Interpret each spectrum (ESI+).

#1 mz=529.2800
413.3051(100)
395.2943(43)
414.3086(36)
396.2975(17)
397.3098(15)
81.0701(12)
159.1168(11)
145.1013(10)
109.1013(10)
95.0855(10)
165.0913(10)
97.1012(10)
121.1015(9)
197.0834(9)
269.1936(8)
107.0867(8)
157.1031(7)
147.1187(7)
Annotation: The ion is C27H45O8S+. Another ion of the same compound would help confirm this. RT 271 s.

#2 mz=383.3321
167.1068(100)
383.3322(90) [C27H43O+ precursor]
365.3203(84) [C27H41+]
109.1012(76) [C8H13+]
107.0855(75) [C8H11+]
81.0701(71) [C6H9+]
95.0855(67) [C7H11+]
367.2993(60) [C26H39O+]
121.1013(51) [C9H13+]
147.1169(47) [C11H15+]
135.1172(46) [C10H15+]
161.1325(44) [C12H17+]
159.1167(43) [C12H15+]
215.1793(38) [C16H23+]
133.1015(37) [C10H13+]
113.0960(37) [C7H13O+]
366.3241(35)
187.1486(33) [C14H19+]
Annotation: The ion is C27H43O+. Class: Steroids and steroid derivatives. Estimated probability 1.00. RT 271 s.

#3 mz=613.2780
462.2670(100) [C22H40NO9+]
337.2520(50)
126.0221(50) [C2H8NO3S+]
463.2714(33)
480.2794(31)
319.2423(24)
209.1325(16)
281.1277(16) [C17H17N2O2+]
338.2620(15)
498.2972(13)
464.2880(13)
208.0668(13) [C10H12N2OS+•]
227.1468(13) [C13H23OS+]
202.0873(12) [C12H12NO2+]
81.0709(11) [C6H9+]
313.1549(10) [C18H21N2O3+]
120.0823(10)
159.1190(10)
Annotation: Tentatively 3-Sulfocholyltaurine, CC(CCC(=O)NCCS(=O)(=O)O)C1CCC2C3C(O)CC4CC(OS(=O)(=O)O)CCC4(C)C3CC(O)C12C or a related isomer (C26H45NO10S2, [M+NH4]+). Class: Steroids and steroid derivatives. Estimated probability 0.52. RT 272 s.
Chance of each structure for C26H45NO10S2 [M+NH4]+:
- 3-Sulfocholyltaurine, CC(CCC(=O)NCCS(=O)(=O)O)C1CCC2C3C(O)CC4CC(OS(=O)(=O)O)CCC4(C)C3CC(O)C12C, p=0.27
- CC(CCC(=O)NCCS(=O)(=O)O)C1CCC2C3C(OS(=O)(=O)O)CC4CC(O)CCC4(C)C3CC(O)C12C, p=0.14
- CC(CCC(=O)NCCS(=O)(=O)O)C1CCC2C3C(O)CC4CC(O)CCC4(C)C3CC(OS(=O)(=O)O)C12C (in silico), p=0.03
- not listed, p=0.56

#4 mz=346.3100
346.3104(100) [C23H40NO+ precursor]
91.0542(53) [C7H7+]
254.2476(26) [C16H32NO+]
58.0656(20) [C3H8N+]
255.2513(5)
92.0575(4)
285.1974(3)
256.2631(3) [C16H34NO+]
126.0220(3)
286.1973(2)
Annotation: Tentatively CC(=O)CCCCCCCCCCCC[N+](C)(C)Cc1ccccc1 or a related isomer (C23H40NO, [M]+). Class: Benzene and substituted derivatives. Estimated probability 0.70. RT 273 s.
Chance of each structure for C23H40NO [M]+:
- CC(=O)CCCCCCCCCCCC[N+](C)(C)Cc1ccccc1, p=0.70
- not listed, p=0.30

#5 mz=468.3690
397.3102(100) [C27H41O2+]
415.3207(70) [C27H43O3+]
107.0856(40) [C8H11+]
95.0855(39) [C7H11+]
109.1012(39) [C8H13+]
379.2993(39) [C27H39O+]
398.3146(37)
81.0700(35) [C6H9+]
135.1171(32) [C10H15+]
159.1189(30)
147.1172(29) [C11H15+]
145.1013(29) [C11H13+]
121.1028(29)
125.0964(29) [C8H13O+]
213.1674(26)
119.0858(26) [C9H11+]
133.1030(24)
416.3245(23)
Annotation: Likely trihydroxycholestanoic acid, CC(CCCC(C)C1CCC2C3C(O)CC4CC(O)CCC4(C)C3CC(O)C12C)C(=O)O (C27H46O5, [M+NH4]+). Class: Steroids and steroid derivatives. Estimated probability 0.74. RT 273 s.
Chance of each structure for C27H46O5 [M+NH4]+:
- trihydroxycholestanoic acid, CC(CCCC(C)C1CCC2C3C(O)CC4CC(O)CCC4(C)C3CC(O)C12C)C(=O)O, p=0.74
- CC(CCCC(C)C1CC(O)C2C3C(O)CC4CC(O)CCC4(C)C3CCC12C)C(=O)O, p=0.03
- not listed, p=0.23

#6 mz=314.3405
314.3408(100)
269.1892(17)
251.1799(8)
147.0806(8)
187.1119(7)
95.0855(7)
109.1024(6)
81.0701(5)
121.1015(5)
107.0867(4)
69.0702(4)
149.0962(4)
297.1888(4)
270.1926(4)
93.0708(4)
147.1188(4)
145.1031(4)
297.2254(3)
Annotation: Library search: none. No formula scored well. By mass alone: 109.1024 C8H13+, 107.0867 C8H11+, 95.0855 C7H11+, 93.0708 C7H9+, 81.0701 C6H9+, 69.0702 C5H9+. RT 274 s.

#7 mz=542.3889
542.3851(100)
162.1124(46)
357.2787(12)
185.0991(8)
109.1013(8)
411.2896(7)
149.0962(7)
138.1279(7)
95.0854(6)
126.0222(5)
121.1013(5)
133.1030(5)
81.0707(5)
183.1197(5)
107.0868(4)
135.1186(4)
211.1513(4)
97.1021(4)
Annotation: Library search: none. No formula scored well. By mass alone: 138.1279 C9H16N+, 121.1013 C9H13+, 109.1013 C8H13+, 107.0868 C8H11+, 97.1021 C7H13+, 95.0854 C7H11+, 81.0707 C6H9+. RT 274 s.

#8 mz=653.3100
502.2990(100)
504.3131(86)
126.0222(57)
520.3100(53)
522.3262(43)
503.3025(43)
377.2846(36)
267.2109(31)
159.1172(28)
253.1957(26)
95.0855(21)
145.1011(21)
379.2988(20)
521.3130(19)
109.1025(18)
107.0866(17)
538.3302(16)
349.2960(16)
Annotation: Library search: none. No formula scored well. By mass alone: 159.1172 C12H15+, 145.1011 C11H13+, 107.0866 C8H11+, 95.0855 C7H11+. RT 274 s.

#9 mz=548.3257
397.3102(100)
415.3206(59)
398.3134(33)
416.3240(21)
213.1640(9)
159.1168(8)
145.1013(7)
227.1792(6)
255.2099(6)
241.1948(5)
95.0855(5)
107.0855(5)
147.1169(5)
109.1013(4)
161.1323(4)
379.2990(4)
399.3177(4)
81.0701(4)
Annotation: C27H50NO8S+; most likely C27H46O8S as [M+NH4]+. No structure assigned. RT 276 s.

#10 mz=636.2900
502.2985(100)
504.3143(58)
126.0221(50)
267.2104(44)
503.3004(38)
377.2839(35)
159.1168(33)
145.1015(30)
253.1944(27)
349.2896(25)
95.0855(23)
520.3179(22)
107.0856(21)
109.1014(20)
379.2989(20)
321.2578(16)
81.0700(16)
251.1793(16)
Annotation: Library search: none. No formula scored well. By mass alone: 159.1168 C12H15+, 145.1015 C11H13+, 109.1014 C8H13+, 107.0856 C8H11+, 95.0855 C7H11+, 81.0700 C6H9+. RT 278 s.

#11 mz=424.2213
120.0809(100) [C8H10N+]
231.1493(79) [C14H19N2O+]
277.1541(62) [C15H21N2O3+]
148.0757(58) [C9H10NO+]
373.2736(53)
355.2630(52)
84.0809(44) [C5H10N+]
186.1280(36) [C13H16N+]
379.2018(33) [C23H27N2O3+]
149.0962(30) [C10H13O+]
126.0221(29)
333.1961(21) [C22H25N2O+]
81.0700(21) [C6H9+]
371.2580(21)
232.1524(20)
105.0699(20) [C8H9+]
95.0856(18) [C7H11+]
353.2470(18)
Annotation: The ion is C24H30N3O4+. Class: Carboxylic acids and derivatives. This scan alone may not settle the call. Estimated probability 0.91. RT 278 s.

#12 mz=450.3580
397.3103(100) [C27H41O2+]
415.3208(63) [C27H43O3+]
398.3135(30)
416.3235(21)
159.1167(17) [C12H15+]
145.1013(17) [C11H13+]
95.0855(14) [C7H11+]
107.0855(13) [C8H11+]
109.1012(13) [C8H13+]
147.1168(12) [C11H15+]
161.1322(12) [C12H17+]
81.0700(11) [C6H9+]
133.1016(11) [C10H13+]
213.1641(11) [C16H21+]
121.1012(10) [C9H13+]
119.0857(9) [C9H11+]
135.1172(9) [C10H15+]
105.0700(9) [C8H9+]
Annotation: C27H48NO4+; most likely C27H44O4 as [M+NH4]+. No structure assigned. Class: Steroids and steroid derivatives. Estimated probability 0.90. RT 279 s.
Chance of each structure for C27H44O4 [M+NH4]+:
- 3beta,7alpha-Dihydroxy-5-cholestenoate, CC(CCCC(C)C1CCC2C3C(O)C=C4CC(O)CCC4(C)C3CCC12C)C(=O)O, p=0.17
- CC(CCCC(C)C1CCC2C3=CCC4CC(O)CCC4(C)C3CC(O)C21C)C(=O)O (in silico), p=0.03
- not listed, p=0.80

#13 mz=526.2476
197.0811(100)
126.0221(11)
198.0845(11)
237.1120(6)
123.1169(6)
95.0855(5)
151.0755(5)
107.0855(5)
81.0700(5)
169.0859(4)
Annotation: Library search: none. No formula scored well. By mass alone: 123.1169 C9H15+, 107.0855 C8H11+, 95.0855 C7H11+. RT 281 s.

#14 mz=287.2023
81.0700(100) [C6H9+]
95.0855(52) [C7H11+]
123.1170(48) [C9H15+]
109.1013(45) [C8H13+]
149.1327(31) [C11H17+]
135.1169(21) [C10H15+]
69.0702(20) [C5H9+]
107.0856(18) [C8H11+]
137.1328(18) [C10H17+]
121.1014(18) [C9H13+]
85.0649(16) [C5H9O+]
93.0699(15) [C7H9+]
83.0856(12) [C6H11+]
191.1068(11) [C12H15O2+]
97.1012(11) [C7H13+]
67.0546(11) [C5H7+]
287.1997(11) [C19H27O2+ precursor]
82.0735(8)
Annotation: Best ion formula, uncertain: C19H27O2+. This scan alone may not settle the call. Estimated probability 0.83. RT 281 s.

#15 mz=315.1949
133.0626(100)
315.1948(83) [C20H27O3+ precursor]
269.1896(78) [C19H25O+]
88.0393(58)
95.0855(50) [C7H11+]
87.0553(50)
253.1948(46) [C19H25+]
109.1013(39) [C8H13+]
298.2006(35)
183.1746(32) [C12H23O+]
149.0962(31) [C10H13O+]
271.2050(29) [C19H27O+]
227.1430(28) [C16H19O+]
81.0700(28) [C6H9+]
145.1014(26) [C11H13+]
299.2013(26)
147.0807(24) [C10H11O+]
251.1794(24) [C19H23+]
Annotation: The ion is C20H27O3+. Estimated probability 1.00. RT 281 s.

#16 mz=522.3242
504.3135(100) [C29H46NO4S+]
379.2998(97) [C27H39O+]
126.0221(97) [C2H8NO3S+]
201.1641(95) [C15H21+]
95.0855(75) [C7H11+]
159.1169(75) [C12H15+]
147.1170(74) [C11H15+]
161.1325(73) [C12H17+]
135.1170(60) [C10H15+]
81.0700(59) [C6H9+]
109.1013(57) [C8H13+]
121.1013(56) [C9H13+]
107.0856(55) [C8H11+]
175.1483(51) [C13H19+]
145.1013(49) [C11H13+]
173.1326(48) [C13H17+]
505.3165(45)
149.1327(43) [C11H17+]
Annotation: Best ion formula, uncertain: C29H48NO5S+. Estimated probability 0.76. RT 282 s.

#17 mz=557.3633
504.3143(100) [C29H46NO4S+]
505.3177(41)
379.2993(33)
201.1671(28) [C12H25S+]
161.1324(21) [C12H17+]
85.0285(21) [C4H5O2+]
506.3268(20)
175.1481(17) [C13H19+]
147.1169(17) [C11H15+]
95.0856(17) [C7H11+]
159.1166(17) [C12H15+]
135.1169(17) [C10H15+]
81.0699(16) [C6H9+]
109.1013(16) [C8H13+]
126.0220(15) [C2H8NO3S+]
149.1326(15) [C11H17+]
107.0855(13) [C8H11+]
380.3031(13)
Annotation: C29H53N2O6S+; most likely C29H49NO6S as [M+NH4]+. No structure assigned. Class: Steroids and steroid derivatives. Estimated probability 0.80. RT 282 s.

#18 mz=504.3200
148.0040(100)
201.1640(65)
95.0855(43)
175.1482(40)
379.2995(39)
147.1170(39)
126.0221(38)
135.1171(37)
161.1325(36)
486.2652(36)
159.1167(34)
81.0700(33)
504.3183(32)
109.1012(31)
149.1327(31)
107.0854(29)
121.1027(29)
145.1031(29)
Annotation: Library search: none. No formula scored well. By mass alone: 161.1325 C12H17+, 159.1167 C12H15+, 149.1327 C11H17+, 147.1170 C11H15+, 135.1171 C10H15+, 109.1012 C8H13+, 107.0854 C8H11+, 95.0855 C7H11+, 81.0700 C6H9+. RT 283 s.

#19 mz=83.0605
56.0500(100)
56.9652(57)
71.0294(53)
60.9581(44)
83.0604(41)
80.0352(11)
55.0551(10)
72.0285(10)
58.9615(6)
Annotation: The ion is C4H7N2+. This scan alone may not settle the call. Much of the strong signal is not assigned to this ion. RT 283 s.

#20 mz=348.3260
348.3257(100) [C23H42NO+ precursor]
91.0542(42) [C7H7+]
256.2630(19) [C16H34NO+]
58.0656(11) [C3H8N+]
240.2687(5) [C16H34N+]
92.0575(5)
257.2664(5)
285.1891(5)
109.1024(4) [C8H13+]
107.0864(3) [C8H11+]
81.0708(3) [C6H9+]
257.1940(3)
95.0864(3) [C7H11+]
331.1929(3)
69.0707(3) [C5H9+]
141.1288(3)
71.0860(2) [C5H11+]
133.1021(2) [C10H13+]
Annotation: C23H42NO+; most likely C23H42NO as [M]+. No structure assigned. Class: Benzene and substituted derivatives. Estimated probability 0.89. RT 284 s.
Chance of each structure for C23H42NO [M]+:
- CCCCCCCCCCCCC(O)C[N+](C)(C)Cc1ccccc1 (in silico), p=0.08
- CC(O)CCCCCCCCCCCC[N+](C)(C)Cc1ccccc1 (in silico), p=0.03
- not listed, p=0.89

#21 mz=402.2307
277.2155(100) [C18H29O2+]
126.0221(66) [C2H8NO3S+]
121.1013(29) [C9H13+]
135.1169(25) [C10H15+]
278.2190(23)
81.0700(23) [C6H9+]
95.0855(20) [C7H11+]
402.2309(17) [C20H36NO5S+ precursor]
93.0699(17) [C7H9+]
67.0545(17) [C5H7+]
107.0855(15) [C8H11+]
109.1012(11) [C8H13+]
149.1325(11) [C11H17+]
133.1013(9) [C10H13+]
249.2209(9) [C17H29O+]
79.0544(9) [C6H7+]
147.1169(8) [C11H15+]
119.0856(8) [C9H11+]
Annotation: Tentatively the lipid FA 18:3;O amide of taurine (C20H35NO5S, [M+H]+). Estimated probability 0.62. RT 286 s.

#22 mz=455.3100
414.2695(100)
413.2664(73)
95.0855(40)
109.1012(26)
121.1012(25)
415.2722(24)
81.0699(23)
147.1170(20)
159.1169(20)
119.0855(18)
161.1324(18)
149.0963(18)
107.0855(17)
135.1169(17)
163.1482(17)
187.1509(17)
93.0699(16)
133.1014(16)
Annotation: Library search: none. No formula scored well. By mass alone: 163.1482 C12H19+, 161.1324 C12H17+, 159.1169 C12H15+, 147.1170 C11H15+, 135.1169 C10H15+, 133.1014 C10H13+, 121.1012 C9H13+, 119.0855 C9H11+, 109.1012 C8H13+, 107.0855 C8H11+, 95.0855 C7H11+, 93.0699 C7H9+, 81.0699 C6H9+. RT 287 s.

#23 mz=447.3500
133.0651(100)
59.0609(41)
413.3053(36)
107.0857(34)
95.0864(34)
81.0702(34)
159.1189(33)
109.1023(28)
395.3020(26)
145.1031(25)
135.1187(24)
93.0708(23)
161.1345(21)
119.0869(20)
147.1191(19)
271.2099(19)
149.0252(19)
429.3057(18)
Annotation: Best ion formula, uncertain: C28H47O4+. This scan alone may not settle the call. RT 288 s.

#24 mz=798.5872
391.2840(100) [C24H39O4+]
373.2735(82) [C24H37O3+]
309.2566(65) [C23H33+]
355.2628(56) [C24H35O2+]
392.2872(27)
374.2768(22)
337.2518(19) [C24H33O+]
310.2598(17)
356.2661(15)
145.1012(15) [C11H13+]
149.1324(6) [C11H17+]
215.1792(5) [C16H23+]
338.2552(5)
319.2412(4) [C24H31+]
Annotation: [2M+NH4]+ of C24H38O4; probably 12-Ketolithocholic acid, CC(CCC(=O)O)C1CCC2C3CCC4CC(O)CCC4(C)C3CC(=O)C12C or a near isomer. Class: Steroids and steroid derivatives. Another ion of the same compound would help confirm this. Estimated probability 0.77. RT 289 s.

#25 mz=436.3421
373.2732(100) [C24H37O3+]
309.2563(95) [C23H33+]
85.0286(74) [C4H5O2+]
81.0701(70) [C6H9+]
95.0856(65) [C7H11+]
355.2642(65) [C24H35O2+]
145.1012(64) [C11H13+]
109.1012(60) [C8H13+]
436.3427(53) [C26H46NO4+ precursor]
107.0855(44) [C8H11+]
159.1190(43)
121.1027(42)
149.1344(40)
135.1186(40)
147.1186(39)
391.2906(38)
67.0550(35) [C5H7+]
374.2846(34) [C24H38O3+•]
Annotation: C26H46NO4+; most likely C26H42O4 as [M+NH4]+. No structure assigned. Class: Steroids and steroid derivatives. Estimated probability 0.78. RT 290 s.
Chance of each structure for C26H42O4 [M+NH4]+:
- CCOC(=O)CCC(C)C1CCC2C3CCC4CC(O)CCC4(C)C3CC(=O)C12C (in silico), p=0.15
- COC(=O)CCC(C)C1CCC2C3CCC4CC(OC)CCC4(C)C3CC(=O)C12C, p=0.05
- not listed, p=0.80

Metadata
Sample origin: Mus musculus
Mass spectrometer: Q Exactive
Preparation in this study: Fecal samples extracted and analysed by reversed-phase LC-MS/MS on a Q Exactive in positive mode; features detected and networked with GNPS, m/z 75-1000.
Method: RPLC positive mode Q Exactive
Material: feces
Genotype: Ldlr knockout
Time: age 10.5 weeks
Treatment: air (control)
Health: healthy
Medium: high-fat diet
Dataset: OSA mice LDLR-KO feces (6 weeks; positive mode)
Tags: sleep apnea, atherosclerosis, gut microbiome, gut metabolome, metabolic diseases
